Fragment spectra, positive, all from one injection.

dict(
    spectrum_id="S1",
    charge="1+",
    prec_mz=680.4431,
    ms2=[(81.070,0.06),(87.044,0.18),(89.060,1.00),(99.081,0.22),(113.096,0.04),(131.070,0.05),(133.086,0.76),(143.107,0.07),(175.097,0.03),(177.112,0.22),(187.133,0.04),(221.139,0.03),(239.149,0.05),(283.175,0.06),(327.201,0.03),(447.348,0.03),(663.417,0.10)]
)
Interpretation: [M+NH4]+ of C30H62O15; a weak lead is OCCOCCOCCOCCOCCOCCOCCCCOCCOCCOCCOCCOCCOCCOCCO or something close to it. (p = 0.52). Retention 336 s.
Structure candidates for C30H62O15 [M+NH4]+, most likely first: CCOCCOCCOCCOCCOCCOCCOCCOCCOCCOCCOCCOCCOCCOCCO (0.30) | OCCOCCOCCOCCOCCOCCOCCCCOCCOCCOCCOCCOCCOCCOCCO (0.17) | other (0.53)
Peak assignments: 81.070: C6H9+ | 87.044: C4H7O2+ | 89.060: C4H9O2+ | 99.081: C6H11O+ | 131.070: C6H11O3+ | 133.086: C6H13O3+ | 143.107: C8H15O2+ | 177.112: C8H17O4+ | 187.133: C10H19O3+ | 239.149: C10H23O6+ | 283.175: C12H27O7+ | 663.417: C30H63O15+

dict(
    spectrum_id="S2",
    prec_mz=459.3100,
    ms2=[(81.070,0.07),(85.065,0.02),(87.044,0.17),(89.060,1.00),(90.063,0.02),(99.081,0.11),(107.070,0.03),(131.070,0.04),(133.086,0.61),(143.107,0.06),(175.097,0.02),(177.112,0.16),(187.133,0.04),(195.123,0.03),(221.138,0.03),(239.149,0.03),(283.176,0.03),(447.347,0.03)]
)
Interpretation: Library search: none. No formula scored well. Fragments with one fitting formula: 89.060 C4H9O2+, 87.044 C4H7O2+, 81.070 C6H9+. Retention 365 s.

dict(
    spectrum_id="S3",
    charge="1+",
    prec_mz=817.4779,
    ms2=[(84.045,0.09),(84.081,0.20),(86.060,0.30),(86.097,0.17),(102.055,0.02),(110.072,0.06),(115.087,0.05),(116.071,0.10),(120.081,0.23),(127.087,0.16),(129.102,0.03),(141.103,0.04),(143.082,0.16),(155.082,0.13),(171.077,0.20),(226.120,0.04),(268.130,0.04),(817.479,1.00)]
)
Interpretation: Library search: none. No formula scored well. Fragments with one fitting formula: 143.082 C6H11N2O2+, 141.103 C7H13N2O+, 120.081 C8H10N+, 116.071 C5H10NO2+, 115.087 C5H11N2O+, 102.055 C4H8NO2+, 86.097 C5H12N+, 86.060 C4H8NO+, 84.081 C5H10N+, 84.045 C4H6NO+. Retention 355 s.

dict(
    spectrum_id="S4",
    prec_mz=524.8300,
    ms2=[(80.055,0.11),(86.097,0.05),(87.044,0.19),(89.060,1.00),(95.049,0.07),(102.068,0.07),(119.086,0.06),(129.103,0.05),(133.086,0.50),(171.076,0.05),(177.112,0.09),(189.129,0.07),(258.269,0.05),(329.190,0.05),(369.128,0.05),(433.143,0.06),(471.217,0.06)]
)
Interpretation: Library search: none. No formula scored well. Fragments with one fitting formula: 119.086 C9H11+, 89.060 C4H9O2+, 87.044 C4H7O2+, 86.097 C5H12N+. Retention 339 s.

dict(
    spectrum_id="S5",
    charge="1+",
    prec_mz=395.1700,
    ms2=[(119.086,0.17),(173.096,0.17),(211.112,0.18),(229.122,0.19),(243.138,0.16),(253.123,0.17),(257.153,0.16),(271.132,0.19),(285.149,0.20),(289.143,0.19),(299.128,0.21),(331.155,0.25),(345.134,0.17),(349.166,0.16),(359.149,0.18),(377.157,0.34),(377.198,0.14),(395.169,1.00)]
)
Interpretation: Ion C20H27O8+, likely [M+H]+ of C20H26O8; structure open. (p = 0.94). Retention 363 s.
Peak assignments: 119.086: C9H11+ | 173.096: C12H13O+ | 211.112: C15H15O+ | 229.122: C15H17O2+ | 243.138: C16H19O2+ | 253.123: C17H17O2+ | 257.153: C17H21O2+ | 271.132: C17H19O3+ | 285.149: C18H21O3+ | 289.143: C17H21O4+ | 299.128: C18H19O4+ | 331.155: C19H23O5+ | 345.134: C19H21O6+ | 349.166: C19H25O6+ | 359.149: C20H23O6+ | 395.169: C20H27O8+ precursor

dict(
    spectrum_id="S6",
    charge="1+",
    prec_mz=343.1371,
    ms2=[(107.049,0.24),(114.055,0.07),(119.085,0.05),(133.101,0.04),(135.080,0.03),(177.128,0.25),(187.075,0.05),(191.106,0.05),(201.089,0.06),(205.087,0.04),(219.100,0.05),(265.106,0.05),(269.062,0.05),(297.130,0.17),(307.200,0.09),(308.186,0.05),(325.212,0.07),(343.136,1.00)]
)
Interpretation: Ion C14H24NaO8+, likely [M+Na]+ of C14H24O8; structure open. This scan alone may not settle the call. (p = 0.88). Retention 354 s.
Peak assignments: 107.049: C7H7O+ | 119.085: C9H11+ | 133.101: C10H13+ | 135.080: C9H11O+ | 177.128: C12H17O+ | 187.075: C12H11O2+ | 191.106: C12H15O2+ | 205.087: C12H13O3+ | 219.100: C11H16NaO3+ | 265.106: C12H18NaO5+ | 269.062: C10H14NaO7+ | 297.130: C13H22NaO6+ | 343.136: C14H24NaO8+ precursor

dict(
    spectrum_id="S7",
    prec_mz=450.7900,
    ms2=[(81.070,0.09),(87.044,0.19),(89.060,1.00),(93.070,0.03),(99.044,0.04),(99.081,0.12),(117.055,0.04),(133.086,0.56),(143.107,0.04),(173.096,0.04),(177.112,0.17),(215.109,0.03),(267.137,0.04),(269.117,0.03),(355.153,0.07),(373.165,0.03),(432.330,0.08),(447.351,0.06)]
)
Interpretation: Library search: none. No formula scored well. Fragments with one fitting formula: 89.060 C4H9O2+, 87.044 C4H7O2+, 81.070 C6H9+. Retention 364 s.

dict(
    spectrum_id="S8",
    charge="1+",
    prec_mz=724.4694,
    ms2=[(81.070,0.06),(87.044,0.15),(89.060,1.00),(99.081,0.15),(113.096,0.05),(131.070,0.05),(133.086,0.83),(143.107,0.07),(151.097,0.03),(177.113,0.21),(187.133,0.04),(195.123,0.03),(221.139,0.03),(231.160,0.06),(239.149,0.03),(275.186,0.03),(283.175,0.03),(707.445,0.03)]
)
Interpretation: Best ion formula, uncertain: C32H70NO16+. (p = 0.59). Retention 346 s.
Structure candidates for C32H66O16 [M+NH4]+, most likely first: OCCOCCOCCOCCOCCOCCOCCOCCCCOCCOCCOCCOCCOCCOCCOCCO (in silico) (0.11) | CCOCCOCCOCCOCCOCCOCCOCCOCCOCCOCCOCCOCCOCCOCCOCCO (0.04) | other (0.85)
Peak assignments: 81.070: C6H9+ | 87.044: C4H7O2+ | 89.060: C4H9O2+ | 99.081: C6H11O+ | 113.096: C7H13O+ | 131.070: C6H11O3+ | 133.086: C6H13O3+ | 143.107: C8H15O2+ | 177.113: C8H17O4+ | 231.160: C12H23O4+

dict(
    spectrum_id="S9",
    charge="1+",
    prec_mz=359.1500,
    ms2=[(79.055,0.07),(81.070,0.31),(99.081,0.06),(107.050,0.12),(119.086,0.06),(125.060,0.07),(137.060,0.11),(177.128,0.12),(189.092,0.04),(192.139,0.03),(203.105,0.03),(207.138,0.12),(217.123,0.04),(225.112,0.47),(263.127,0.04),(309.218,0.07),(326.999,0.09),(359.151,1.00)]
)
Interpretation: Best ion formula, uncertain: C20H23O6+. (p = 0.81). Retention 350 s.
Peak assignments: 79.055: C6H7+ | 81.070: C6H9+ | 99.081: C6H11O+ | 107.050: C7H7O+ | 119.086: C9H11+ | 125.060: C7H9O2+ | 137.060: C8H9O2+ | 177.128: C12H17O+ | 189.092: C12H13O2+ | 207.138: C13H19O2+ | 217.123: C14H17O2+ | 225.112: C12H17O4+ | 263.127: C15H19O4+ | 359.151: C20H23O6+ precursor

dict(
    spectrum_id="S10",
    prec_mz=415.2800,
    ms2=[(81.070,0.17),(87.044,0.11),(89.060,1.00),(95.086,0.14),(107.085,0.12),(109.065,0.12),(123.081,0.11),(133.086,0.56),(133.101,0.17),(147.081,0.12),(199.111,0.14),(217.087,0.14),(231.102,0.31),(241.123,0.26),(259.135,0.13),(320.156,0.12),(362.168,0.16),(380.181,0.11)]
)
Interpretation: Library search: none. Ranked ion formulas (unconfirmed): C21H39N2O6+, score 0.10. Fragments with one fitting formula: 133.101 C10H13+, 123.081 C8H11O+, 107.085 C8H11+, 95.086 C7H11+, 89.060 C4H9O2+, 87.044 C4H7O2+, 81.070 C6H9+. Retention 360 s.

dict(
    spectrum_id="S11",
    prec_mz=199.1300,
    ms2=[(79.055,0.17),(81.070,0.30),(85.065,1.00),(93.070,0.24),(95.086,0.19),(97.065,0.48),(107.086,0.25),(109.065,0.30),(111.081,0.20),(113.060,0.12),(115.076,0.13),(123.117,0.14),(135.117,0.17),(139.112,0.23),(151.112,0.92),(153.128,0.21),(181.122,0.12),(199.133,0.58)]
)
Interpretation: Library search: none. No formula scored well. Retention 358 s.

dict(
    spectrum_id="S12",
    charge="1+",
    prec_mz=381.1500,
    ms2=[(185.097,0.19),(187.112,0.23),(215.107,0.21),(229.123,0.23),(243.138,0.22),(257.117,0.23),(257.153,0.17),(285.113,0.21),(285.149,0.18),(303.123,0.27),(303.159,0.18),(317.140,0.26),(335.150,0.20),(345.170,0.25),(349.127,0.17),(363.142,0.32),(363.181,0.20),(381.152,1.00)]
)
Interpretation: Likely calcium adduct ion: CaC14H31NO6S+. (p = 0.60). Retention 357 s.

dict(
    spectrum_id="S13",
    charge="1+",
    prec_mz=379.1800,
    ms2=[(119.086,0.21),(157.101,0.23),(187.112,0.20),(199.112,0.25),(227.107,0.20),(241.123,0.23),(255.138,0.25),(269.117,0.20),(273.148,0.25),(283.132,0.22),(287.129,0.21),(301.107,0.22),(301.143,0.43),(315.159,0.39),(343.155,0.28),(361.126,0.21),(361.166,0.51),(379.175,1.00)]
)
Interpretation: Likely calcium adduct ion: CaC16H34NO4Cl+. (p = 0.55). Retention 339 s.

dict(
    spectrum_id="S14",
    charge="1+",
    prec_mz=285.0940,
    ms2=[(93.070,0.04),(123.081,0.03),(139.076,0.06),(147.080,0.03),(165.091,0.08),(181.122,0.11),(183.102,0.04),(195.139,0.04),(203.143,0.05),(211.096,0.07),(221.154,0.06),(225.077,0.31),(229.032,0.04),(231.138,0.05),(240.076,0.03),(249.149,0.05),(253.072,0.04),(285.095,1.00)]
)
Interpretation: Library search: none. No formula scored well. Precursor loses C4H8 to 229.032. Fragments with one fitting formula: 123.081 C8H11O+, 93.070 C7H9+. Retention 341 s.

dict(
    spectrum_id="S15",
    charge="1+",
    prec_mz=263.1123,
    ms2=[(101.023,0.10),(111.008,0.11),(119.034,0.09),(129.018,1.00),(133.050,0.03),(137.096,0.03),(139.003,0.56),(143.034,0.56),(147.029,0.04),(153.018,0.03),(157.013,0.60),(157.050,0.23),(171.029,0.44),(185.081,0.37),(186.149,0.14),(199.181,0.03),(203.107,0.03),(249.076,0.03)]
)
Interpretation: Ion C11H19O7+, likely [M+H]+ of C11H18O7; structure open. This scan alone may not settle the call. (p = 0.71). Retention 347 s.
Peak assignments: 101.023: C4H5O3+ | 111.008: C5H3O3+ | 119.034: C4H7O4+ | 129.018: C5H5O4+ | 143.034: C6H7O4+ | 157.050: C7H9O4+ | 185.081: C9H13O4+

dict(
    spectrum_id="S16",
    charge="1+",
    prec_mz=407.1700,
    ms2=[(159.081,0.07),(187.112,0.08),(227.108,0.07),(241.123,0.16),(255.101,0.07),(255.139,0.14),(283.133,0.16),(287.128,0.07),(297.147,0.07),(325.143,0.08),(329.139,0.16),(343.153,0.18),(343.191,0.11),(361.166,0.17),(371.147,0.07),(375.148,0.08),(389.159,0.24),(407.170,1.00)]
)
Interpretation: Ion C21H27O8+, likely [M+H]+ of C21H26O8; structure open. (p = 0.87). Retention 339 s.
Structure candidates for C21H26O8 [M+H]+, most likely first: Ailantinol A, COC(=O)C(C)C1CC(=O)OC2CC3C(C)=CC(=O)C(O)C3(C)C3C(=O)OCC213 (0.07) | C=C1C(O)C2(O)OCC34C(CC5C(C)=CC(=O)C(O)C5(C)C23)OC(=O)C(OC)C14 (0.04) | other (0.89)
Peak assignments: 159.081: C11H11O+ | 187.112: C13H15O+ | 227.108: C15H15O2+ | 241.123: C16H17O2+ | 255.101: C16H15O3+ | 255.139: C17H19O2+ | 283.133: C18H19O3+ | 287.128: C17H19O4+ | 297.147: C19H21O3+ | 325.143: C20H21O4+ | 329.139: C19H21O5+ | 343.153: C20H23O5+ | 361.166: C20H25O6+ | 371.147: C21H23O6+ | 389.159: C21H25O7+ | 407.170: C21H27O8+ precursor

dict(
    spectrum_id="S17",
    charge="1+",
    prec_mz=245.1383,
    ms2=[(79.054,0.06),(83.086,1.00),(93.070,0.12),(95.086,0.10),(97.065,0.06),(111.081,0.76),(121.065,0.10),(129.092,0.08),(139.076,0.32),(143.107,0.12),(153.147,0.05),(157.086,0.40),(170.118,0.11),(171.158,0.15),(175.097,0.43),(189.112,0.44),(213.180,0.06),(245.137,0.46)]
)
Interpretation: Ion C12H21O5+, likely [M+H]+ of C12H20O5; structure open. (p = 0.84). Retention 332 s.
Peak assignments: 79.054: C6H7+ | 83.086: C6H11+ | 93.070: C7H9+ | 95.086: C7H11+ | 97.065: C6H9O+ | 111.081: C7H11O+ | 121.065: C8H9O+ | 129.092: C7H13O2+ | 139.076: C8H11O2+ | 143.107: C8H15O2+ | 157.086: C8H13O3+ | 175.097: C8H15O4+ | 189.112: C9H17O4+ | 245.137: C12H21O5+ precursor

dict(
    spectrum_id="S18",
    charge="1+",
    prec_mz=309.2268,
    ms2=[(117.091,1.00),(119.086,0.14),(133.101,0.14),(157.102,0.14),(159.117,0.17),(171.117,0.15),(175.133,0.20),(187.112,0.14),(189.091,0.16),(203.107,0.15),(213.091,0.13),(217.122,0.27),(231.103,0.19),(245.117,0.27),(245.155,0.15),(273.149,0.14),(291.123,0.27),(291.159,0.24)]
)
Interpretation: Ion C15H33O6+, likely [M+H]+ of C15H32O6; structure open. Some main peaks are unassigned, so the spectrum may be mixed. Retention 334 s.

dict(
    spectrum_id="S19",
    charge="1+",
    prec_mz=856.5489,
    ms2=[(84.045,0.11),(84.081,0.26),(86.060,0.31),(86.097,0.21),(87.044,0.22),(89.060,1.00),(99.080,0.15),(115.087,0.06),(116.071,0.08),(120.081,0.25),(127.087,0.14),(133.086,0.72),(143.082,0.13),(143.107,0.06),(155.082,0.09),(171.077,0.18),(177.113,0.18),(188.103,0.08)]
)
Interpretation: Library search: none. No formula scored well. Fragments with one fitting formula: 143.082 C6H11N2O2+, 120.081 C8H10N+, 116.071 C5H10NO2+, 115.087 C5H11N2O+, 89.060 C4H9O2+, 87.044 C4H7O2+, 86.097 C5H12N+, 86.060 C4H8NO+, 84.081 C5H10N+, 84.045 C4H6NO+. Retention 359 s.

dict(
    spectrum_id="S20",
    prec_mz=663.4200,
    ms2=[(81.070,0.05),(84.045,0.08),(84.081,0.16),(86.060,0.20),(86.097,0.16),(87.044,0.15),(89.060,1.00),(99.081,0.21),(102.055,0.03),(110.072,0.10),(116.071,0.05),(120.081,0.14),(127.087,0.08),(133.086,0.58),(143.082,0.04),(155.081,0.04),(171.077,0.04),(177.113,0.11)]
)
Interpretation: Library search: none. No formula scored well. Fragments with one fitting formula: 120.081 C8H10N+, 89.060 C4H9O2+, 87.044 C4H7O2+, 86.097 C5H12N+, 86.060 C4H8NO+, 84.081 C5H10N+, 84.045 C4H6NO+. Retention 337 s.

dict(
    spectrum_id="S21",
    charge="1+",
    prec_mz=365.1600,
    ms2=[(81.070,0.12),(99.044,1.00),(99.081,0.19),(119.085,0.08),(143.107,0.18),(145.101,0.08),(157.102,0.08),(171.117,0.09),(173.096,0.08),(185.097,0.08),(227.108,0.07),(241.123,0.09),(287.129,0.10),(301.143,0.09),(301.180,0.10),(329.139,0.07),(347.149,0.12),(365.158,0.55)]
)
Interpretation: Ion C19H25O7+, likely [M+H]+ of C19H24O7; structure open. (p = 0.88). Retention 357 s.
Peak assignments: 81.070: C6H9+ | 99.044: C5H7O2+ | 99.081: C6H11O+ | 119.085: C9H11+ | 143.107: C8H15O2+ | 145.101: C11H13+ | 157.102: C12H13+ | 171.117: C13H15+ | 173.096: C12H13O+ | 185.097: C13H13O+ | 227.108: C15H15O2+ | 241.123: C16H17O2+ | 287.129: C17H19O4+ | 301.143: C18H21O4+ | 329.139: C19H21O5+ | 347.149: C19H23O6+ | 365.158: C19H25O7+ precursor

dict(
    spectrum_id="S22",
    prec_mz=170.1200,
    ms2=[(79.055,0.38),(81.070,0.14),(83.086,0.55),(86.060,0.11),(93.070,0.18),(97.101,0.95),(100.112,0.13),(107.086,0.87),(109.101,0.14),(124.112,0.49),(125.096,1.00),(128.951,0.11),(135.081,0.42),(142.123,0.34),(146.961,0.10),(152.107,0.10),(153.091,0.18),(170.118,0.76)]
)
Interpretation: Ion C9H16NO2+, likely [M+H]+ of C9H15NO2; structure open. (p = 0.81). Retention 335 s.
Peak assignments: 79.055: C6H7+ | 81.070: C6H9+ | 83.086: C6H11+ | 86.060: C4H8NO+ | 93.070: C7H9+ | 97.101: C7H13+ | 100.112: C6H14N+ | 107.086: C8H11+ | 109.101: C8H13+ | 124.112: C8H14N+ | 125.096: C8H13O+ | 135.081: C9H11O+ | 142.123: C8H16NO+ | 152.107: C9H14NO+ | 153.091: C9H13O2+ | 170.118: C9H16NO2+ precursor

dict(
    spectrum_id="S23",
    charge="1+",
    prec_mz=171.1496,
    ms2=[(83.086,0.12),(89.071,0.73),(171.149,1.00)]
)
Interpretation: Ion C9H19N2O+, likely [M+H]+ of C9H18N2O; structure open. (p = 0.93). Retention 331 s.
Structure candidates for C9H18N2O [M+H]+, most likely first: 2-amino-N-cyclohexylpropanamide, CC(N)C(=O)NC1CCCCC1 (0.08) | 2-(methylamino)-N-(1-methylcyclopentyl)acetamide, CNCC(=O)NC1(C)CCCC1 (0.04) | 1-Cyclohexyl-3-ethylurea, CCNC(=O)NC1CCCCC1 (0.04) | other (0.84)
Peak assignments: 83.086: C6H11+ | 89.071: C3H9N2O+ | 171.149: C9H19N2O+ precursor

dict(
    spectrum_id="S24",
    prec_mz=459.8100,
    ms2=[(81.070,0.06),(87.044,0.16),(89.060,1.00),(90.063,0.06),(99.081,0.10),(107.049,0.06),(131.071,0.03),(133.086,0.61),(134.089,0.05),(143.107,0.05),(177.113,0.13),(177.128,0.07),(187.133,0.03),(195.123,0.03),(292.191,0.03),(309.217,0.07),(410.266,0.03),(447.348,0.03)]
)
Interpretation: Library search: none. No formula scored well. Fragments with one fitting formula: 89.060 C4H9O2+, 87.044 C4H7O2+, 81.070 C6H9+. Retention 366 s.

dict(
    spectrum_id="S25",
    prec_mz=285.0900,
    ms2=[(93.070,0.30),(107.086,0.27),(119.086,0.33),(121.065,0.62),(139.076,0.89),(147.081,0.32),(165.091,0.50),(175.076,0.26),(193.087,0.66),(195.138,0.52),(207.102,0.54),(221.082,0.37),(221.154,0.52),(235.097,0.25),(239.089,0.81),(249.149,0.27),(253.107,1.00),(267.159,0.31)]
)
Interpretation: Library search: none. No formula scored well. Fragments with one fitting formula: 119.086 C9H11+, 107.086 C8H11+, 93.070 C7H9+. Retention 347 s.

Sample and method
Source given for the study: environmental samples
Instrument: Q Exactive
Preparation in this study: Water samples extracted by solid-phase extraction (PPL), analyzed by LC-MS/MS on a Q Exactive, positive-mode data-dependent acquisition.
Setting: coral reef, Moorea
Material: reef seawater dissolved organic matter (PPL extract)
Extract: solid-phase extraction (PPL)
Title: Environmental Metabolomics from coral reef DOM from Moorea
